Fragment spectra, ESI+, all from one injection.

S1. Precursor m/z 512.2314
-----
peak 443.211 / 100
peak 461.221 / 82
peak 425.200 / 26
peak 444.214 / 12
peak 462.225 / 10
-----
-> Candidate ion formulas, none certain: C25H38NO8S+ (score 0.65, explains 96%). The first would be C25H37NO8S as [M+H]+. If C25H38NO8S+: main product ions: 443.211 C22H35O7S+, 425.200 C22H33O6S+. Retention time: 5.1 min.

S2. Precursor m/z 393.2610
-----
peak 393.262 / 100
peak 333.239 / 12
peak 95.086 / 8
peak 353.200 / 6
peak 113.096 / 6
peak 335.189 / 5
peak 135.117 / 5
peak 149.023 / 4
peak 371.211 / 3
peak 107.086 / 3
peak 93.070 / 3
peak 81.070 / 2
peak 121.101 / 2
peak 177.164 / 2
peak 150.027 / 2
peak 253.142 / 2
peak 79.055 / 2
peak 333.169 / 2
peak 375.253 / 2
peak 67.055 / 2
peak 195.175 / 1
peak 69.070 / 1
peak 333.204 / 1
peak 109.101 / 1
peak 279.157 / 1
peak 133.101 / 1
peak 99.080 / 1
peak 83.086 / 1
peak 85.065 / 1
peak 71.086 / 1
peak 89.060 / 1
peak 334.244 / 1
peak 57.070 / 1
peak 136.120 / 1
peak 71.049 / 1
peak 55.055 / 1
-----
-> Ion formula probably C21H38NaO5+. Estimated probability 0.55. Retention time: 5.1 min.
Fragment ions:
- 55.055: C4H7+
- 57.070: C4H9+
- 67.055: C5H7+
- 69.070: C5H9+
- 71.049: C4H7O+
- 71.086: C5H11+
- 79.055: C6H7+
- 81.070: C6H9+
- 83.086: C6H11+
- 85.065: C5H9O+
- 93.070: C7H9+
- 95.086: C7H11+
- 99.080: C6H11O+
- 107.086: C8H11+
- 109.101: C8H13+
- 113.096: C7H13O+
- 121.101: C9H13+
- 135.117: C10H15+
- 177.164: C13H21+
- 195.175: C13H23O+ loss of C8H15NaO4
- 279.157: C14H24NaO4+ loss of C7H14O
- 333.204: C18H30NaO4+ loss of C3H8O
- 333.239: C19H34NaO3+ loss of C2H4O2
- 375.253: C21H36NaO4+ loss of H2O
- 393.262: C21H38NaO5+ precursor

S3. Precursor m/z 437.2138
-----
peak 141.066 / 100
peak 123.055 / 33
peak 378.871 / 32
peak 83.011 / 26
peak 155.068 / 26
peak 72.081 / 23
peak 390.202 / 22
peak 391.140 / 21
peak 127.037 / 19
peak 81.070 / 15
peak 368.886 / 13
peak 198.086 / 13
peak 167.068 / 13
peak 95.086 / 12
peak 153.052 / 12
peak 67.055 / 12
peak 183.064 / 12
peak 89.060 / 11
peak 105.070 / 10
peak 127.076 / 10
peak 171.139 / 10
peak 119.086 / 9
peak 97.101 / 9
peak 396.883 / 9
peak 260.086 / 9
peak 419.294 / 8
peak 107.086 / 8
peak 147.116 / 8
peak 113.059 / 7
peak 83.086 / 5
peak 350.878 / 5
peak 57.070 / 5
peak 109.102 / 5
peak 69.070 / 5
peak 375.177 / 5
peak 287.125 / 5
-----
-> Small ions: 171.139 C10H19O2+, 147.116 C11H15+, 141.066 C6H9N2O2+, 127.076 C7H11O2+, 119.086 C9H11+, 109.102 C8H13+, 107.086 C8H11+, 105.070 C8H9+, 97.101 C7H13+, 95.086 C7H11+, 89.060 C4H9O2+, 83.086 C6H11+, 81.070 C6H9+, 72.081 C4H10N+, 69.070 C5H9+, 67.055 C5H7+, 57.070 C4H9+. Retention time: 5.1 min.

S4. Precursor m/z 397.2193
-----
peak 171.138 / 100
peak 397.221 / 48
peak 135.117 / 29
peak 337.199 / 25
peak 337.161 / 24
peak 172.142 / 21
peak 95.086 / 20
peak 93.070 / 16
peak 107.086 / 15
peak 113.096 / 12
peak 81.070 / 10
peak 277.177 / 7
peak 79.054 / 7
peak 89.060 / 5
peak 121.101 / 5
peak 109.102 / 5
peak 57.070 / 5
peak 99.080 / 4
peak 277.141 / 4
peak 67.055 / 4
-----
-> C19H34NaO7+; most likely C19H34O7 as [M+Na]+. No structure assigned. Estimated probability 0.87. Retention time: 5.1 min.
Fragment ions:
- 57.070: C4H9+
- 67.055: C5H7+
- 79.054: C6H7+
- 81.070: C6H9+
- 89.060: C4H9O2+
- 93.070: C7H9+
- 95.086: C7H11+
- 99.080: C6H11O+
- 107.086: C8H11+
- 109.102: C8H13+
- 113.096: C7H13O+
- 121.101: C9H13+
- 135.117: C10H15+
- 171.138: C10H19O2+
- 277.141: C14H22NaO4+ loss of C5H12O3
- 277.177: C15H26NaO3+ loss of C4H8O4
- 337.161: C16H26NaO6+ loss of C3H8O
- 337.199: C17H30NaO5+ loss of C2H4O2
- 397.221: C19H34NaO7+ precursor

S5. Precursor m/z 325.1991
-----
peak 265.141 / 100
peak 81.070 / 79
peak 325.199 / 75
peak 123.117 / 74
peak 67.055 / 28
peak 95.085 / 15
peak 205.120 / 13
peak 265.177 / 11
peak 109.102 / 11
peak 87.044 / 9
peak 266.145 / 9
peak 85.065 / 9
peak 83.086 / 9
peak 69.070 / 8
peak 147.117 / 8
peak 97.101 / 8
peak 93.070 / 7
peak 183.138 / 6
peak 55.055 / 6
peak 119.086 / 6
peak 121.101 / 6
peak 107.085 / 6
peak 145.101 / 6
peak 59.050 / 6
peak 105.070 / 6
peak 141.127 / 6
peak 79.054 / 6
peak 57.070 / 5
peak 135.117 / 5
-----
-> C16H30NaO5+; most likely C16H30O5 as [M+Na]+. No structure assigned. Estimated probability 0.80. Retention time: 5.1 min.
Fragment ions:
- 55.055: C4H7+
- 57.070: C4H9+
- 59.050: C3H7O+
- 67.055: C5H7+
- 69.070: C5H9+
- 79.054: C6H7+
- 81.070: C6H9+
- 83.086: C6H11+
- 85.065: C5H9O+
- 87.044: C4H7O2+
- 93.070: C7H9+
- 95.085: C7H11+
- 97.101: C7H13+
- 105.070: C8H9+
- 107.085: C8H11+
- 109.102: C8H13+
- 119.086: C9H11+
- 121.101: C9H13+
- 123.117: C9H15+
- 135.117: C10H15+ loss of C6H15NaO5
- 141.127: C9H17O+ loss of C7H13NaO4
- 145.101: C11H13+ loss of C5H17NaO5
- 147.117: C11H15+ loss of C5H15NaO5
- 183.138: C11H19O2+ loss of C5H11NaO3
- 205.120: C11H18NaO2+ loss of C5H12O3
- 265.141: C13H22NaO4+ loss of C3H8O
- 265.177: C14H26NaO3+ loss of C2H4O2
- 325.199: C16H30NaO5+ precursor

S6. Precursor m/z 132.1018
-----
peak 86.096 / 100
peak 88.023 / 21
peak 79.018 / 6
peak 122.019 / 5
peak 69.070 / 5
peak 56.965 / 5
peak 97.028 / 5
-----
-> Tentatively Leucine, CC(C)CC(N)C(=O)O or a related isomer (C6H13NO2, [M+H]+). Class: Carboxylic acids and derivatives. Estimated probability 0.50. Retention time: 5.1 min.
Fragment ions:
- 69.070: C5H9+ loss of CH5NO2
- 86.096: C5H12N+ loss of CH2O2
Possible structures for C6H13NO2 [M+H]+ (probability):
- 0.50 Leucine, CC(C)CC(N)C(=O)O
- 0.08 Isoleucine, CCC(C)C(N)C(=O)O
- 0.03 Norleucine, CCCCC(N)C(=O)O
- 0.39 none of these

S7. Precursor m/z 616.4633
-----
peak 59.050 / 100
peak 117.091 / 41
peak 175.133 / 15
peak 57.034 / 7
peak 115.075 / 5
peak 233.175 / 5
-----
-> [M+NH4]+ of C30H62O11, probably PPG (10), CC(O)COC(C)COC(C)COC(C)COC(C)COC(C)COC(C)COC(C)COC(C)COC(C)CO. Class: Organooxygen compounds. Estimated probability 0.81. Retention time: 5.2 min.
Fragment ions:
- 57.034: C3H5O+
- 59.050: C3H7O+
- 115.075: C6H11O2+
- 117.091: C6H13O2+
- 175.133: C9H19O3+
- 233.175: C12H25O4+
Possible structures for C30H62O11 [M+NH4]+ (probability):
- 0.81 PPG (10), CC(O)COC(C)COC(C)COC(C)COC(C)COC(C)COC(C)COC(C)COC(C)COC(C)CO
- 0.06 CC(O)COC(C)COC(C)COC(C)COC(C)COCC(C)OCC(C)OCC(C)OCC(C)OCC(C)O
- 0.13 none of these

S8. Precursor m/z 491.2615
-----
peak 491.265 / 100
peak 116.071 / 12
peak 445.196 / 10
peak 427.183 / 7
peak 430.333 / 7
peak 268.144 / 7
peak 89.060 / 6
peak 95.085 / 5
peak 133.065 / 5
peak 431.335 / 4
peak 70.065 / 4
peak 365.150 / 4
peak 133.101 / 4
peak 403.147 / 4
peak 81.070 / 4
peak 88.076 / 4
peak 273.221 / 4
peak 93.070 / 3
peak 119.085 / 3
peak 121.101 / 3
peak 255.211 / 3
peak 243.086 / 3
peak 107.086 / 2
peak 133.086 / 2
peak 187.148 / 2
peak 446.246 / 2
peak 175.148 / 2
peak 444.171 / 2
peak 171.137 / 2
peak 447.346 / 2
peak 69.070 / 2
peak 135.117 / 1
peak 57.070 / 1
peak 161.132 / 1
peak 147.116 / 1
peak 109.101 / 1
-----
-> Small ions: 161.132 C12H17+, 147.116 C11H15+, 135.117 C10H15+, 121.101 C9H13+, 119.085 C9H11+, 116.071 C5H10NO2+, 109.101 C8H13+, 107.086 C8H11+, 95.085 C7H11+, 93.070 C7H9+, 89.060 C4H9O2+, 88.076 C4H10NO+, 81.070 C6H9+, 70.065 C4H8N+, 69.070 C5H9+, 57.070 C4H9+. Retention time: 5.2 min.

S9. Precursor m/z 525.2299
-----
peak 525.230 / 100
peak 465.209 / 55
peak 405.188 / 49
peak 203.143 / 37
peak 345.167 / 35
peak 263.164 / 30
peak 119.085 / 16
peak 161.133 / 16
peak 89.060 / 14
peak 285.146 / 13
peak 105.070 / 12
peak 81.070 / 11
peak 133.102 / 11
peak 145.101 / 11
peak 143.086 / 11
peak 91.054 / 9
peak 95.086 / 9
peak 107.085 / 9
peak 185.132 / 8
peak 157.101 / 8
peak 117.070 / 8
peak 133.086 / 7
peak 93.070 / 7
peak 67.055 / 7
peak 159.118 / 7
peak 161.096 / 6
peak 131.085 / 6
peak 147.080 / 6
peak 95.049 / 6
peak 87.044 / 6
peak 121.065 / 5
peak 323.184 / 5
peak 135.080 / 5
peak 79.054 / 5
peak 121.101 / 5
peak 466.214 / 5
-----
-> C24H38NaO11+; most likely C24H38O11 as [M+Na]+. No structure assigned. Estimated probability 0.75. Retention time: 5.2 min.
Fragment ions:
- 67.055: C5H7+
- 79.054: C6H7+
- 81.070: C6H9+
- 87.044: C4H7O2+
- 89.060: C4H9O2+
- 91.054: C7H7+
- 93.070: C7H9+
- 95.049: C6H7O+
- 95.086: C7H11+
- 105.070: C8H9+
- 107.085: C8H11+
- 117.070: C9H9+
- 119.085: C9H11+
- 121.065: C8H9O+
- 121.101: C9H13+
- 131.085: C10H11+
- 135.080: C9H11O+
- 143.086: C11H11+
- 145.101: C11H13+
- 147.080: C10H11O+
- 157.101: C12H13+
- 159.118: C12H15+
- 161.096: C11H13O+
- 161.133: C12H17+
- 185.132: C14H17+
- 203.143: C14H19O+
- 263.164: C16H23O3+
- 285.146: C16H22NaO3+
- 345.167: C18H26NaO5+ loss of C6H12O6
- 405.188: C20H30NaO7+ loss of C4H8O4
- 465.209: C22H34NaO9+ loss of C2H4O2
- 525.230: C24H38NaO11+ precursor

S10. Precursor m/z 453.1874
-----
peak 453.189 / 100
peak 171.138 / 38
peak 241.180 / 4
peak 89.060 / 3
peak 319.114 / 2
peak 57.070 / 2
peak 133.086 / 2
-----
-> C24H30NaO7+; most likely C24H30O7 as [M+Na]+. No structure assigned. Another ion of the same compound would help confirm this. Estimated probability 0.81. Retention time: 5.2 min.
Fragment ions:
- 57.070: C4H9+
- 171.138: C10H19O2+
- 241.180: C14H25O3+
- 319.114: C15H20NaO6+ loss of C9H10O
- 453.189: C24H30NaO7+ precursor

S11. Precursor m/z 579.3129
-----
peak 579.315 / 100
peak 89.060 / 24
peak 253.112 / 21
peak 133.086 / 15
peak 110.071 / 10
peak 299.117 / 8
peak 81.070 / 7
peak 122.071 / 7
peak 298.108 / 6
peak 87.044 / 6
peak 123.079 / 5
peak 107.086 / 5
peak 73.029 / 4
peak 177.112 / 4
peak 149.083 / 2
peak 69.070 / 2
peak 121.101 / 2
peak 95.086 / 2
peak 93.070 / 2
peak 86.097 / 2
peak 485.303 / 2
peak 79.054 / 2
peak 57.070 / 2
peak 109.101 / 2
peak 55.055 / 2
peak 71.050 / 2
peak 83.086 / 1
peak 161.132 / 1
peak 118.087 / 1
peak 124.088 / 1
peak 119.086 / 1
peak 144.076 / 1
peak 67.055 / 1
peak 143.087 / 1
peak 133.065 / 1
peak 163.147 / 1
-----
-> Small ions: 163.147 C12H19+, 161.132 C12H17+, 144.076 C5H10N3O2+, 122.071 C6H8N3+, 121.101 C9H13+, 119.086 C9H11+, 118.087 C5H12NO2+, 110.071 C5H8N3+, 109.101 C8H13+, 107.086 C8H11+, 95.086 C7H11+, 93.070 C7H9+, 89.060 C4H9O2+, 87.044 C4H7O2+, 86.097 C5H12N+, 83.086 C6H11+, 81.070 C6H9+, 79.054 C6H7+, 73.029 C3H5O2+, 71.050 C4H7O+, 69.070 C5H9+, 67.055 C5H7+, 57.070 C4H9+, 55.055 C4H7+. Retention time: 5.2 min.

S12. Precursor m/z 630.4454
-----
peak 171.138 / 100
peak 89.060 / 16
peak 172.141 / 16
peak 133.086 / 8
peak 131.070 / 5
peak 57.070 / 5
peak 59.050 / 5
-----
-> Tentatively CCCCCCCC(=O)OCCOCCOCCOCCOCCOCCOCCOCCOCCOCCOCC (C30H60O12, [M+NH4]+). Class: Fatty Acyls. Estimated probability 0.64. Retention time: 5.2 min.
Fragment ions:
- 57.070: C4H9+
- 59.050: C3H7O+
- 89.060: C4H9O2+
- 131.070: C6H11O3+
- 171.138: C10H19O2+
Possible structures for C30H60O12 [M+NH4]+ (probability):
- 0.64 CCCCCCCC(=O)OCCOCCOCCOCCOCCOCCOCCOCCOCCOCCOCC
- 0.36 none of these

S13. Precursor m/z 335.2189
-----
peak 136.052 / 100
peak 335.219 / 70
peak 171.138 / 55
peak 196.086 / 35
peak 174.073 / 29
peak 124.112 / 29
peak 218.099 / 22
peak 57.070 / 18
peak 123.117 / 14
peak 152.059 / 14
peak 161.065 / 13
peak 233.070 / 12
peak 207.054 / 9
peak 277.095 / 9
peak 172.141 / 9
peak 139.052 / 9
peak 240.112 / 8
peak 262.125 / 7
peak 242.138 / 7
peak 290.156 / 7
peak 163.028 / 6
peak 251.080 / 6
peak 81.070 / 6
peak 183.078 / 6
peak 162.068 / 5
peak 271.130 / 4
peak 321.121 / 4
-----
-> C18H32NaO4+; most likely C18H32O4 as [M+Na]+. No structure assigned. This scan alone may not settle the call. Estimated probability 0.84. Retention time: 5.2 min.
Fragment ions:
- 57.070: C4H9+
- 81.070: C6H9+
- 123.117: C9H15+
- 136.052: C8H8O2+•
- 171.138: C10H19O2+ loss of C8H13NaO2
- 335.219: C18H32NaO4+ precursor

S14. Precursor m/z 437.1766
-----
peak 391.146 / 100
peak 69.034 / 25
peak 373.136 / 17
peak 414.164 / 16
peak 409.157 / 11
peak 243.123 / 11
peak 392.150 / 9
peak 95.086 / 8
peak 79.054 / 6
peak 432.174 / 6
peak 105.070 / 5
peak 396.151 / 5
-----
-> Small ions: 95.086 C7H11+, 79.054 C6H7+, 69.034 C4H5O+. Retention time: 5.3 min.

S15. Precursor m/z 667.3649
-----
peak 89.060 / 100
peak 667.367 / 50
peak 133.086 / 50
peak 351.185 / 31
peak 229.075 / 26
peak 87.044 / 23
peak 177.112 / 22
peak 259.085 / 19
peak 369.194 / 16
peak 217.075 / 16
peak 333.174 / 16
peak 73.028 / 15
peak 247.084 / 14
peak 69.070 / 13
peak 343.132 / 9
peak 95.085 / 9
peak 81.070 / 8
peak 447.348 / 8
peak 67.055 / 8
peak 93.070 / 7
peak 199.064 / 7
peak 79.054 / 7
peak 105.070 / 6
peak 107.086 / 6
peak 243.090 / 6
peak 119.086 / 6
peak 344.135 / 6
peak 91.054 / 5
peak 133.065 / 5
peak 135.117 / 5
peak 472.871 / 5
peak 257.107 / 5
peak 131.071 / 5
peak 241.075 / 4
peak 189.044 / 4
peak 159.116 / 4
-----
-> Small ions: 135.117 C10H15+, 119.086 C9H11+, 107.086 C8H11+, 105.070 C8H9+, 95.085 C7H11+, 93.070 C7H9+, 91.054 C7H7+, 89.060 C4H9O2+, 87.044 C4H7O2+, 81.070 C6H9+, 79.054 C6H7+, 73.028 C3H5O2+, 69.070 C5H9+, 67.055 C5H7+. Retention time: 5.3 min.

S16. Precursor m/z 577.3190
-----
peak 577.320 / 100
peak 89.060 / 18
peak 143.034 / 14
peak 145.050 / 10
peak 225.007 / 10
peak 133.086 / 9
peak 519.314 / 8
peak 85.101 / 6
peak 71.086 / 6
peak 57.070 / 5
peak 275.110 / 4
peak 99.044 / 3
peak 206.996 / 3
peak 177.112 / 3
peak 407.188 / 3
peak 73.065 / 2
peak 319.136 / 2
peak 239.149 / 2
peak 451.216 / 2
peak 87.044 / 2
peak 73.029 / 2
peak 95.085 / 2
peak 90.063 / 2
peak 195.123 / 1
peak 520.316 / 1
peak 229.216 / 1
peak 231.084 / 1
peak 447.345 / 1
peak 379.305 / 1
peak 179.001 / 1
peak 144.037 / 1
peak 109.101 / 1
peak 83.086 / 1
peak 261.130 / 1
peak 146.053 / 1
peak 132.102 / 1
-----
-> C26H50NaO12+; most likely C26H50O12 as [M+Na]+. No structure assigned. Estimated probability 0.70. Retention time: 5.3 min.
Fragment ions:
- 57.070: C4H9+
- 71.086: C5H11+
- 73.029: C3H5O2+
- 73.065: C4H9O+
- 83.086: C6H11+
- 85.101: C6H13+
- 87.044: C4H7O2+
- 89.060: C4H9O2+
- 95.085: C7H11+
- 99.044: C5H7O2+
- 109.101: C8H13+
- 143.034: C6H7O4+
- 145.050: C6H9O4+
- 177.112: C8H17O4+
- 195.123: C8H19O5+
- 229.216: C14H29O2+
- 231.084: C8H16NaO6+
- 239.149: C10H23O6+
- 261.130: C10H22NaO6+
- 275.110: C10H20NaO7+
- 319.136: C12H24NaO8+
- 379.305: C20H43O6+ loss of C6H7NaO6
- 407.188: C16H32NaO10+ loss of C10H18O2
- 577.320: C26H50NaO12+ precursor
Possible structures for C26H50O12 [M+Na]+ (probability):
- 0.33 CCCCCCCC(=O)OCCOCCOCCOCCOCCOCCOCCOCCOCC(=O)O
- 0.19 CCCCC(CC)C(=O)OCCOCCOCCOCCOCCOCCOCCOCCOCC(=O)O
- 0.48 none of these

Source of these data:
Organism or sample type: Homo sapiens
Mass spectrometer: Q Exactive
Study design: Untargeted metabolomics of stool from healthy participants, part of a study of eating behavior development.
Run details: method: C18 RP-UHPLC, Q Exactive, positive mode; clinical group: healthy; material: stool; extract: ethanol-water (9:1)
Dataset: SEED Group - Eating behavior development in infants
Tags: Metabolomics
